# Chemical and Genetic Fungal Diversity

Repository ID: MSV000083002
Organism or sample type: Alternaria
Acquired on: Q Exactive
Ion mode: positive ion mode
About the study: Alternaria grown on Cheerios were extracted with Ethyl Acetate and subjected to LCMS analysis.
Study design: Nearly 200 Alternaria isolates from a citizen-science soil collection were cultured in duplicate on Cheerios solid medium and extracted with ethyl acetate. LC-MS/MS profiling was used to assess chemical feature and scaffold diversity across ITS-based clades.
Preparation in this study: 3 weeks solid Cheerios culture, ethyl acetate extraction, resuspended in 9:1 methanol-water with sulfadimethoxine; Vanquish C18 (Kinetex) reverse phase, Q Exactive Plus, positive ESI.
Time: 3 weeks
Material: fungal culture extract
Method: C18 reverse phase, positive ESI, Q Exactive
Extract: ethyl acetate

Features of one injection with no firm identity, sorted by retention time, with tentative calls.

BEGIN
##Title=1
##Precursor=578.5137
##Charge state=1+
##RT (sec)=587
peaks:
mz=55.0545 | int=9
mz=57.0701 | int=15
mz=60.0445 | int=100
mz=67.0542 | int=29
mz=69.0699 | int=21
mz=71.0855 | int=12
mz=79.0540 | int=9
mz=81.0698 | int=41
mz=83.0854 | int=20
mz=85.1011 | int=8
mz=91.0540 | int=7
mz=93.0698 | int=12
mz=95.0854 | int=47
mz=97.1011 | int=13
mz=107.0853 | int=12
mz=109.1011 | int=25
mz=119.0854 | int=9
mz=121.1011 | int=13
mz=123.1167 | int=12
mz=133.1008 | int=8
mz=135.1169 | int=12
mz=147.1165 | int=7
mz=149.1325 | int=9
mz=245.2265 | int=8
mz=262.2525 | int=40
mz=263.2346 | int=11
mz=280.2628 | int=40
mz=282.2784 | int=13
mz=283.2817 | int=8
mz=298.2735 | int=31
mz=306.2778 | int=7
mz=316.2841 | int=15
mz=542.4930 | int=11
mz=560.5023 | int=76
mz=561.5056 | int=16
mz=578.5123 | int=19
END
Tentative composition C36H68NO4+.
Peak formulas, by exact mass: 55.0545 C4H7+ | 57.0701 C4H9+ | 60.0445 C2H6NO+ | 67.0542 C5H7+ | 69.0699 C5H9+ | 71.0855 C5H11+ | 79.0540 C6H7+ | 81.0698 C6H9+ | 83.0854 C6H11+ | 85.1011 C6H13+ | 91.0540 C7H7+ | 93.0698 C7H9+ | 95.0854 C7H11+ | 97.1011 C7H13+ | 107.0853 C8H11+ | 109.1011 C8H13+ | 119.0854 C9H11+ | 123.1167 C9H15+ | 135.1169 C10H15+ | 147.1165 C11H15+ | 149.1325 C11H17+ | 245.2265 C18H29+ | 262.2525 C18H32N+ | 280.2628 C18H34NO+ | 282.2784 C18H36NO+ | 298.2735 C18H36NO2+ | 306.2778 C20H36NO+ | 316.2841 C18H38NO3+ | 542.4930 C36H64NO2+ (2 H2O lost) | 560.5023 C36H66NO3+ (H2O lost) | 578.5123 C36H68NO4+ (precursor)

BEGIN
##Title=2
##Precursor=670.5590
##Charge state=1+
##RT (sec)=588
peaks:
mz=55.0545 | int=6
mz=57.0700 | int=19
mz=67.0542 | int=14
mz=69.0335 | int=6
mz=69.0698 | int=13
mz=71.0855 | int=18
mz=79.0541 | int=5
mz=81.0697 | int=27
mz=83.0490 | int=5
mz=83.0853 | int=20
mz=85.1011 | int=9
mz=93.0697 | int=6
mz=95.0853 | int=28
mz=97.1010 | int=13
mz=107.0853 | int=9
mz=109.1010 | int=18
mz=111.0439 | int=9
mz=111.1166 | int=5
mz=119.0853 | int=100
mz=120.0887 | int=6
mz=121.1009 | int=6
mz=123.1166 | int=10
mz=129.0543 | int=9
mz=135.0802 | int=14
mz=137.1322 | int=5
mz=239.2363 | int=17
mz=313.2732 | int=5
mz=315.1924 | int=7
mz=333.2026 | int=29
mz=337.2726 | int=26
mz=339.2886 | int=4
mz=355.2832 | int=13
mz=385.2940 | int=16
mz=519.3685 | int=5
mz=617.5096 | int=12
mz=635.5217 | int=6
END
Ion C39H76NO7+, likely [M+NH4]+ of C39H72O7; structure open.
Peak formulas, by exact mass: 55.0545 C4H7+ | 57.0700 C4H9+ | 67.0542 C5H7+ | 69.0335 C4H5O+ | 69.0698 C5H9+ | 71.0855 C5H11+ | 79.0541 C6H7+ | 81.0697 C6H9+ | 83.0490 C5H7O+ | 83.0853 C6H11+ | 85.1011 C6H13+ | 93.0697 C7H9+ | 95.0853 C7H11+ | 97.1010 C7H13+ | 107.0853 C8H11+ | 109.1010 C8H13+ | 111.0439 C6H7O2+ | 111.1166 C8H15+ | 119.0853 C9H11+ | 123.1166 C9H15+ | 129.0543 C6H9O3+ | 135.0802 C9H11O+ | 137.1322 C10H17+ | 239.2363 C16H31O+ | 313.2732 C19H37O3+ | 337.2726 C21H37O3+ | 339.2886 C21H39O3+ | 355.2832 C21H39O4+ | 385.2940 C22H41O5+ | 635.5217 C39H71O6+ (H2O + NH3 lost)

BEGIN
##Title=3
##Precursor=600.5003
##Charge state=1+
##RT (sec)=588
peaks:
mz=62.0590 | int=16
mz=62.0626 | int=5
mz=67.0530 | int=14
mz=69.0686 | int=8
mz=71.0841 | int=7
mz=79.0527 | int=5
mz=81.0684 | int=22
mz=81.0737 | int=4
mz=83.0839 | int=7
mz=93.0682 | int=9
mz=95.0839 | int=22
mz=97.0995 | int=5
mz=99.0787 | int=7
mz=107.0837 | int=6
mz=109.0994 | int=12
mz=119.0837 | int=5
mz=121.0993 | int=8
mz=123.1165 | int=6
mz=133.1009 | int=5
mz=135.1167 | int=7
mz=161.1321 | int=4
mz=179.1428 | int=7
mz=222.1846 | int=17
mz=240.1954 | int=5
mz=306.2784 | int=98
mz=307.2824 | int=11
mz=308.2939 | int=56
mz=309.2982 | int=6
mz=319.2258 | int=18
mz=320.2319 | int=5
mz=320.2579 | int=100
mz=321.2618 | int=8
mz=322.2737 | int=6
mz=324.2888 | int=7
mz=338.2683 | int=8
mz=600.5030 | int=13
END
Fragments with one fitting formula: 135.1167 C10H15+, 123.1165 C9H15+. Formula: undetermined. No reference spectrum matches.

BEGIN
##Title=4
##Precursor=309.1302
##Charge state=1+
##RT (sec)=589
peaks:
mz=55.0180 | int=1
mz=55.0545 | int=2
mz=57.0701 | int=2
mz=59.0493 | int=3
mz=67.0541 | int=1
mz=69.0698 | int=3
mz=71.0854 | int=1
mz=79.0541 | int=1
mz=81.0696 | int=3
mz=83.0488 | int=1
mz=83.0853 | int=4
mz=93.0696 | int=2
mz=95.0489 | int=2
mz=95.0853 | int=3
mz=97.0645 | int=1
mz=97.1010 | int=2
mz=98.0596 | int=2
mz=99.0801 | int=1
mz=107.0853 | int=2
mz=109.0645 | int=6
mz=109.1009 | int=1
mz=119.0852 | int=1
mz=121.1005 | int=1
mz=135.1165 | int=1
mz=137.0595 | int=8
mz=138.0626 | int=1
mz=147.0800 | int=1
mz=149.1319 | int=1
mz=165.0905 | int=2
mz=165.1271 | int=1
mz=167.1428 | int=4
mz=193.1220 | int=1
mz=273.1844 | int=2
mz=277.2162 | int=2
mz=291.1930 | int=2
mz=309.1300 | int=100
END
Tentative composition C14H22NaO6+.
Peak formulas, by exact mass: 55.0180 C3H3O+ | 55.0545 C4H7+ | 57.0701 C4H9+ | 59.0493 C3H7O+ | 67.0541 C5H7+ | 69.0698 C5H9+ | 71.0854 C5H11+ | 79.0541 C6H7+ | 81.0696 C6H9+ | 83.0488 C5H7O+ | 83.0853 C6H11+ | 93.0696 C7H9+ | 95.0489 C6H7O+ | 95.0853 C7H11+ | 97.0645 C6H9O+ | 97.1010 C7H13+ | 99.0801 C6H11O+ | 107.0853 C8H11+ | 109.0645 C7H9O+ | 109.1009 C8H13+ | 119.0852 C9H11+ | 135.1165 C10H15+ | 137.0595 C8H9O2+ | 147.0800 C10H11O+ | 149.1319 C11H17+ | 165.0905 C10H13O2+ | 165.1271 C11H17O+ | 167.1428 C11H19O+ | 193.1220 C12H17O2+ | 309.1300 C14H22NaO6+ (precursor)

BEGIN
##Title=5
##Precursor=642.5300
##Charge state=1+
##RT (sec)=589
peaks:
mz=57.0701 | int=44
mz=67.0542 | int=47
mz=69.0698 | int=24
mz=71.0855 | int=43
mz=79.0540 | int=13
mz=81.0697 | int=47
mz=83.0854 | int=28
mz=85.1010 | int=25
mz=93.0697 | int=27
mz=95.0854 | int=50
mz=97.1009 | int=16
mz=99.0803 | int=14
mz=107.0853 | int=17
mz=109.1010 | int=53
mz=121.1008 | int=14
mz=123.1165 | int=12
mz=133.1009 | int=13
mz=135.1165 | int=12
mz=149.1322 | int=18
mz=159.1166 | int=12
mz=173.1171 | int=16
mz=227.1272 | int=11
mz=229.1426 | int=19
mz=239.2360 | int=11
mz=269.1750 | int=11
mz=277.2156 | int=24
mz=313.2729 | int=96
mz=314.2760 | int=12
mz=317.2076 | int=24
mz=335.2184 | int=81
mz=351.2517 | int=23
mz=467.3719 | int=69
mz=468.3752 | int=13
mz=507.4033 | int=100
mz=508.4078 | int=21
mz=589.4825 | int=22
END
Tentative composition C37H72NO7+. This scan alone may not settle the call.
Peak formulas, by exact mass: 57.0701 C4H9+ | 67.0542 C5H7+ | 69.0698 C5H9+ | 71.0855 C5H11+ | 79.0540 C6H7+ | 81.0697 C6H9+ | 83.0854 C6H11+ | 85.1010 C6H13+ | 93.0697 C7H9+ | 95.0854 C7H11+ | 97.1009 C7H13+ | 99.0803 C6H11O+ | 107.0853 C8H11+ | 109.1010 C8H13+ | 123.1165 C9H15+ | 135.1165 C10H15+ | 149.1322 C11H17+ | 159.1166 C12H15+ | 173.1171 C9H17O3+ | 227.1272 C12H19O4+ | 229.1426 C12H21O4+ | 239.2360 C16H31O+ | 269.1750 C15H25O4+ | 277.2156 C18H29O2+ | 313.2729 C19H37O3+ | 351.2517 C21H35O4+ | 467.3719 C28H51O5+ | 589.4825 C37H65O5+ (2 H2O + NH3 lost)

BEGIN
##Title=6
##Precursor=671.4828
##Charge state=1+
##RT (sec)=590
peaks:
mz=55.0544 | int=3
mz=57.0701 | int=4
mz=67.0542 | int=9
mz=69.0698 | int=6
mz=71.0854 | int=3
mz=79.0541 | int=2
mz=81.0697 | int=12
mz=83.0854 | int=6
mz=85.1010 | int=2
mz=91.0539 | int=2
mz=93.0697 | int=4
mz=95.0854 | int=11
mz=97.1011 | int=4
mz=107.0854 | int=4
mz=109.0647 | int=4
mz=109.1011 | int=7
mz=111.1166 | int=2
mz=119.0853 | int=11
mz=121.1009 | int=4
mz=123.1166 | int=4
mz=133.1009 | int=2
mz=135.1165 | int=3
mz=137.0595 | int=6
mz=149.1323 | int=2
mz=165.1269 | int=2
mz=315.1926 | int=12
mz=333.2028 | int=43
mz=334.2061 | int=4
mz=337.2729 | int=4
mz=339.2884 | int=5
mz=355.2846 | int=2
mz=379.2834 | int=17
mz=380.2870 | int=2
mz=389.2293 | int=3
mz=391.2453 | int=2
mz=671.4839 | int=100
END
Fragments with one fitting formula: 137.0595 C8H9O2+, 135.1165 C10H15+, 123.1166 C9H15+, 119.0853 C9H11+, 109.1011 C8H13+, 109.0647 C7H9O+, 107.0854 C8H11+, 97.1011 C7H13+, 95.0854 C7H11+, 93.0697 C7H9+, 83.0854 C6H11+, 81.0697 C6H9+, 79.0541 C6H7+, 71.0854 C5H11+, 69.0698 C5H9+, 67.0542 C5H7+, 57.0701 C4H9+, 55.0544 C4H7+. Candidate ion formulas, none certain: C39H68NaO7+ 0.13. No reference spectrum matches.

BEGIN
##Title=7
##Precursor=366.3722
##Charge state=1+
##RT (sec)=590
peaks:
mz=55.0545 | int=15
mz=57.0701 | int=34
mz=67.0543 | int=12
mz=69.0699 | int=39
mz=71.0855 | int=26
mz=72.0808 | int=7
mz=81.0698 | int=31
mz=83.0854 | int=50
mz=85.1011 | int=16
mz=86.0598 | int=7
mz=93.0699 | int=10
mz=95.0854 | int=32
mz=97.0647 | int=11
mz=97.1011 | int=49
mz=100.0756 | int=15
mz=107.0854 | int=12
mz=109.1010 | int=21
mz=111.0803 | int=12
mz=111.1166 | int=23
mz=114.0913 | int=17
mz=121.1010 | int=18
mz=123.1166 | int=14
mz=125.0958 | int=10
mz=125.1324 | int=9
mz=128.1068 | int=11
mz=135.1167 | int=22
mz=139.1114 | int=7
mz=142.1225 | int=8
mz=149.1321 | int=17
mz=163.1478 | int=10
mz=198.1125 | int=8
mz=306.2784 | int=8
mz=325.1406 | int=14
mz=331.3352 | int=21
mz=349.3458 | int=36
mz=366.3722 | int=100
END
Ion C24H48NO+, likely [M+H]+ of C24H47NO; structure open. Likely class: Fatty Acyls.
Peak formulas, by exact mass: 55.0545 C4H7+ | 57.0701 C4H9+ | 67.0543 C5H7+ | 69.0699 C5H9+ | 71.0855 C5H11+ | 72.0808 C4H10N+ | 81.0698 C6H9+ | 83.0854 C6H11+ | 85.1011 C6H13+ | 86.0598 C4H8NO+ | 93.0699 C7H9+ | 95.0854 C7H11+ | 97.0647 C6H9O+ | 97.1011 C7H13+ | 100.0756 C5H10NO+ | 107.0854 C8H11+ | 109.1010 C8H13+ | 111.0803 C7H11O+ | 111.1166 C8H15+ | 114.0913 C6H12NO+ | 123.1166 C9H15+ | 125.0958 C8H13O+ | 125.1324 C9H17+ | 128.1068 C7H14NO+ | 135.1167 C10H15+ | 139.1114 C9H15O+ | 142.1225 C8H16NO+ | 149.1321 C11H17+ | 163.1478 C12H19+ | 331.3352 C24H43+ (H2O + NH3 lost) | 349.3458 C24H45O+ (NH3 lost) | 366.3722 C24H48NO+ (precursor)

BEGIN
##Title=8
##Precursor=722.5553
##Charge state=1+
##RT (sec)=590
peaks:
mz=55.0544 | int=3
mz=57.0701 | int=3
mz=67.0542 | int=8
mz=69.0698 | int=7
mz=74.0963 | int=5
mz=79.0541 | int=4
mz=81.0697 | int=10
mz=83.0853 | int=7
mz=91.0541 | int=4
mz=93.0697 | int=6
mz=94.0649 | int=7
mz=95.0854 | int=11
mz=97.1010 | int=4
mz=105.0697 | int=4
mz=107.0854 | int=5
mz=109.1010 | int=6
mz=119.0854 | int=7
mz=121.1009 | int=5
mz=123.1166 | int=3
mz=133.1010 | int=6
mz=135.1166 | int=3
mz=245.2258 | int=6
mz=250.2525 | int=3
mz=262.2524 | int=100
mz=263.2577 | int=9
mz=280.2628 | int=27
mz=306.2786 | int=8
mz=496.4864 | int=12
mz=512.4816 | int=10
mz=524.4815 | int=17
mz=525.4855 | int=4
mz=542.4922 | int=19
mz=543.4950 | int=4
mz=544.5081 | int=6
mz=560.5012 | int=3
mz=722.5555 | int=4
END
A weak lead: HexCer 36:4;O2, C42H75NO8, [M+H]+.
Peak formulas, by exact mass: 67.0542 C5H7+ | 69.0698 C5H9+ | 74.0963 C4H12N+ | 79.0541 C6H7+ | 81.0697 C6H9+ | 83.0853 C6H11+ | 93.0697 C7H9+ | 94.0649 C6H8N+ | 95.0854 C7H11+ | 97.1010 C7H13+ | 105.0697 C8H9+ | 107.0854 C8H11+ | 109.1010 C8H13+ | 119.0854 C9H11+ | 245.2258 C18H29+ | 262.2524 C18H32N+ | 280.2628 C18H34NO+ | 306.2786 C20H36NO+ | 496.4864 C35H62N+ | 512.4816 C35H62NO+ | 524.4815 C36H62NO+ | 542.4922 C36H64NO2+ | 544.5081 C36H66NO2+ | 722.5555 C42H76NO8+ (precursor)

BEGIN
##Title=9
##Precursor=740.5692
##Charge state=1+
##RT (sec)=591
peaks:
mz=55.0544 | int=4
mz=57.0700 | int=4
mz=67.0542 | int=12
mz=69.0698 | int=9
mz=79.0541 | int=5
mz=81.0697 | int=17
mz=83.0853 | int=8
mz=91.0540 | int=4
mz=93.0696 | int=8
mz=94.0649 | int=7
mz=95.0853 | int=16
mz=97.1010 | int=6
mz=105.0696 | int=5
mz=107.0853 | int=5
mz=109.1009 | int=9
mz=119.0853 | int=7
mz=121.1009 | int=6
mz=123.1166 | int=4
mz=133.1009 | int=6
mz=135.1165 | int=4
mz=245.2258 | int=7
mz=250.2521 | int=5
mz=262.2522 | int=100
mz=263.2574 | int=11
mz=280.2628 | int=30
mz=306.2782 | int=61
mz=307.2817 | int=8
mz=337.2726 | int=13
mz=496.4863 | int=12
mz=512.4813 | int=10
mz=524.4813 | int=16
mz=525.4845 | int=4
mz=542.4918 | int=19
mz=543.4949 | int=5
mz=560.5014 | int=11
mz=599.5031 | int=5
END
Fragments with one fitting formula: 119.0853 C9H11+, 109.1009 C8H13+, 107.0853 C8H11+, 97.1010 C7H13+, 95.0853 C7H11+, 94.0649 C6H8N+, 93.0696 C7H9+, 83.0853 C6H11+, 81.0697 C6H9+, 69.0698 C5H9+, 67.0542 C5H7+. Formula: undetermined. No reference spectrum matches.

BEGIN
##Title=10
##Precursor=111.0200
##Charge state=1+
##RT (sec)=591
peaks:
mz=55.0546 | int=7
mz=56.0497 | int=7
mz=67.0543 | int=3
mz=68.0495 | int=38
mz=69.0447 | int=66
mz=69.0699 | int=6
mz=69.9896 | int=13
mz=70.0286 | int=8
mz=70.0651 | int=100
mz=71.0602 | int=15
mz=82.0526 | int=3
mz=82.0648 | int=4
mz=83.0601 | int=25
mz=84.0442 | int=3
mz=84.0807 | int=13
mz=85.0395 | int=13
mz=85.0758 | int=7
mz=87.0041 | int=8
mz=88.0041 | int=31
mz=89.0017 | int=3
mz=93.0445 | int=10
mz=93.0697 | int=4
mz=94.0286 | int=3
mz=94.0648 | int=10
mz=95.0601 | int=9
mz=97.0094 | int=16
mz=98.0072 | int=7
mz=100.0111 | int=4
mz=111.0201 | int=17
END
Formula: undetermined. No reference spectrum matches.

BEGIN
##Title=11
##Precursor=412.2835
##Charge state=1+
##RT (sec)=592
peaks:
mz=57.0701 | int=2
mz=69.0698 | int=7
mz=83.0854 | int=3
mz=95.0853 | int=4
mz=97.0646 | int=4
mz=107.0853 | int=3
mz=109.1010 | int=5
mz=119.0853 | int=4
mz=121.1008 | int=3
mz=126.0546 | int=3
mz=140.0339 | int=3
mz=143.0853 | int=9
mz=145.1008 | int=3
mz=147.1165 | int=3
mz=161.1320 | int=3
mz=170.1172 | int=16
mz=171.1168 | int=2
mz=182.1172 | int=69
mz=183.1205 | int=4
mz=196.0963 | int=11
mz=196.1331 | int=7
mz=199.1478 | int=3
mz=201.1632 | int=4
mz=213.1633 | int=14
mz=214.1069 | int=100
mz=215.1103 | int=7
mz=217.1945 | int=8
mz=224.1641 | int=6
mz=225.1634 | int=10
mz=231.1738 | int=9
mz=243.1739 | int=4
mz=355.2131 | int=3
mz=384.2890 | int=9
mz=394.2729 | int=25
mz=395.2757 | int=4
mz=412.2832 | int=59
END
The ion is C26H38NO3+. Likely class: Prenol lipids.
Peak formulas, by exact mass: 69.0698 C5H9+ | 95.0853 C7H11+ | 97.0646 C6H9O+ | 109.1010 C8H13+ | 119.0853 C9H11+ | 143.0853 C11H11+ | 170.1172 C9H16NO2+ | 182.1172 C10H16NO2+ | 196.0963 C10H14NO3+ | 196.1331 C11H18NO2+ | 201.1632 C15H21+ | 213.1633 C16H21+ | 217.1945 C16H25+ | 224.1641 C13H22NO2+ | 225.1634 C17H21+ | 231.1738 C16H23O+ | 384.2890 C25H38NO2+ (CO lost) | 394.2729 C26H36NO2+ (H2O lost) | 412.2832 C26H38NO3+ (precursor)

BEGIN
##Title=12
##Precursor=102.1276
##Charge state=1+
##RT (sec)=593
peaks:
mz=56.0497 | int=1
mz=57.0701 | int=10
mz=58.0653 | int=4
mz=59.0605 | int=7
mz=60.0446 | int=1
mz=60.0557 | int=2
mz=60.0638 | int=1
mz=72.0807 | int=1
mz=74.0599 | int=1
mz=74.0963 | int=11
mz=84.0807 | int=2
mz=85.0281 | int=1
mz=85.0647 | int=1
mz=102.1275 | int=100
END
[M+H]+ of C6H15N; best candidate, uncertain: Triethylamine, CCN(CC)CC. Likely class: Organonitrogen compounds.
Peak formulas, by exact mass: 57.0701 C4H9+ (C2H7N lost) | 58.0653 C3H8N+ (C3H8 lost) | 72.0807 C4H10N+ (C2H6 lost) | 74.0963 C4H12N+ (C2H4 lost) | 102.1275 C6H16N+ (precursor)
Possible structures for C6H15N [M+H]+ (probability): Triethylamine, CCN(CC)CC, p=0.61 | N,N-dimethylbutylamine, CCCCN(C)C, p=0.04 | hexylamine, CCCCCCN, p=0.03 | other, p=0.32

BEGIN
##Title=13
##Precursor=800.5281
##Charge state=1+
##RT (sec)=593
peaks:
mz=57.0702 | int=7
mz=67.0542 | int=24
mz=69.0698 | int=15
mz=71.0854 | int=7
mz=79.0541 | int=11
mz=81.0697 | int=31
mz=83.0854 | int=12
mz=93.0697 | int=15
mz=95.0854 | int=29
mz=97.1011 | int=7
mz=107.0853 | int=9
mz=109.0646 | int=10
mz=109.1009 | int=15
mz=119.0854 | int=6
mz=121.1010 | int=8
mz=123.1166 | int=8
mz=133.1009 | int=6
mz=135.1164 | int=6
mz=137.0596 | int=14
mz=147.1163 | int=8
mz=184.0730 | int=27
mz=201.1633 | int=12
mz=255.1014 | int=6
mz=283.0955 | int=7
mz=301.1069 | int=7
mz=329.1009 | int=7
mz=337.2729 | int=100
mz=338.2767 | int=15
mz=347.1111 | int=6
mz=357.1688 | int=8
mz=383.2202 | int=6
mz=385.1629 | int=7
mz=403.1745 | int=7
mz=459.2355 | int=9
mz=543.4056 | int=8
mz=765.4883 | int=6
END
Fragments with one fitting formula: 147.1163 C11H15+, 137.0596 C8H9O2+, 135.1164 C10H15+, 123.1166 C9H15+, 119.0854 C9H11+, 109.1009 C8H13+, 109.0646 C7H9O+, 107.0853 C8H11+, 97.1011 C7H13+, 95.0854 C7H11+, 93.0697 C7H9+, 83.0854 C6H11+, 81.0697 C6H9+, 79.0541 C6H7+, 71.0854 C5H11+, 69.0698 C5H9+, 67.0542 C5H7+, 57.0702 C4H9+. Formula: undetermined. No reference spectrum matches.

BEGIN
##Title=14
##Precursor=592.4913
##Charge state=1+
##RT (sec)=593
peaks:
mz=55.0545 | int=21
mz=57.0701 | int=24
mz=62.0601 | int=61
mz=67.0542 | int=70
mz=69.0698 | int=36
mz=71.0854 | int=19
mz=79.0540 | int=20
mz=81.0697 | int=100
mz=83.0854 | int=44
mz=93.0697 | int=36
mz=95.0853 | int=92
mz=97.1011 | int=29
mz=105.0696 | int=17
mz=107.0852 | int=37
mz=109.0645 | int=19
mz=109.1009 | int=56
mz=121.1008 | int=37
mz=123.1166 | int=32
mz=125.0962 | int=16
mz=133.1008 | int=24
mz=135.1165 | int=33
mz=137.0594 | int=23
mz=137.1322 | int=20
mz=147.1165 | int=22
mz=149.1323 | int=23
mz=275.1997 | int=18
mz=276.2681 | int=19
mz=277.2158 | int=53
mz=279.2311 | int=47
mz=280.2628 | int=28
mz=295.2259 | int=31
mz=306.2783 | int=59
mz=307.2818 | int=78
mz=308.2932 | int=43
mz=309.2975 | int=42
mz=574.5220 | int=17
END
Tentative composition C36H66NO5+. This scan alone may not settle the call.
Peak formulas, by exact mass: 55.0545 C4H7+ | 57.0701 C4H9+ | 67.0542 C5H7+ | 69.0698 C5H9+ | 71.0854 C5H11+ | 79.0540 C6H7+ | 81.0697 C6H9+ | 83.0854 C6H11+ | 93.0697 C7H9+ | 95.0853 C7H11+ | 97.1011 C7H13+ | 105.0696 C8H9+ | 107.0852 C8H11+ | 109.0645 C7H9O+ | 109.1009 C8H13+ | 123.1166 C9H15+ | 125.0962 C8H13O+ | 135.1165 C10H15+ | 137.0594 C8H9O2+ | 137.1322 C10H17+ | 147.1165 C11H15+ | 149.1323 C11H17+ | 275.1997 C18H27O2+ | 276.2681 C19H34N+ | 277.2158 C18H29O2+ | 279.2311 C18H31O2+ | 280.2628 C18H34NO+ | 295.2259 C18H31O3+ | 306.2783 C20H36NO+ | 308.2932 C20H38NO+

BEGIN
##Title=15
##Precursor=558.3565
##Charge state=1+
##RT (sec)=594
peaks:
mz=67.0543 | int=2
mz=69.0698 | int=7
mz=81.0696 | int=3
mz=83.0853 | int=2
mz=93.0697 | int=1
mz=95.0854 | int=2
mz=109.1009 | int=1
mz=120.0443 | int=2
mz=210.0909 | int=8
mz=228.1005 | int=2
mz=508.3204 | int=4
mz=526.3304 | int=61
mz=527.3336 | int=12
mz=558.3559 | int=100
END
Tentative composition C36H48NO4+.
Peak formulas, by exact mass: 69.0698 C5H9+ | 81.0696 C6H9+ | 95.0854 C7H11+ | 210.0909 C14H12NO+ | 508.3204 C35H42NO2+ (CH6O2 lost) | 526.3304 C35H44NO3+ (CH4O lost) | 558.3559 C36H48NO4+ (precursor)

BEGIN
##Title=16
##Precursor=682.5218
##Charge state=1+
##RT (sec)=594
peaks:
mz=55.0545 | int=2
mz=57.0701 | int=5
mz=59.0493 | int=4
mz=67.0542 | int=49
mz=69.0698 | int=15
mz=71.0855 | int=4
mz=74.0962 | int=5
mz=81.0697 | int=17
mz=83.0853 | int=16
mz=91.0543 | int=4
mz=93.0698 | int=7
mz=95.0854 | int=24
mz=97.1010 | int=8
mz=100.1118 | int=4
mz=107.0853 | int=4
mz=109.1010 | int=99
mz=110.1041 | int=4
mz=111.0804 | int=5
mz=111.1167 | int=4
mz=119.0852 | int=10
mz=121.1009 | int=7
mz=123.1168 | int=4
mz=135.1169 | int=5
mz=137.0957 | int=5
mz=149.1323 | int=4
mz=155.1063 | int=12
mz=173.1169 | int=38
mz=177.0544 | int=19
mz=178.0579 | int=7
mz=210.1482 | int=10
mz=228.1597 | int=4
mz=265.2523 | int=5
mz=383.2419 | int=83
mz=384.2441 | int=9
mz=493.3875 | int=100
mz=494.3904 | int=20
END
Tentative composition C39H72NO8+.
Peak formulas, by exact mass: 57.0701 C4H9+ | 67.0542 C5H7+ | 69.0698 C5H9+ | 71.0855 C5H11+ | 81.0697 C6H9+ | 83.0853 C6H11+ | 93.0698 C7H9+ | 95.0854 C7H11+ | 97.1010 C7H13+ | 107.0853 C8H11+ | 109.1010 C8H13+ | 111.0804 C7H11O+ | 111.1167 C8H15+ | 119.0852 C9H11+ | 135.1169 C10H15+ | 137.0957 C9H13O+ | 149.1323 C11H17+ | 155.1063 C9H15O2+ | 173.1169 C9H17O3+ | 177.0544 C10H9O3+ | 210.1482 C12H20NO2+ | 228.1597 C12H22NO3+ | 265.2523 C18H33O+ | 383.2419 C21H35O6+ | 493.3875 C30H53O5+
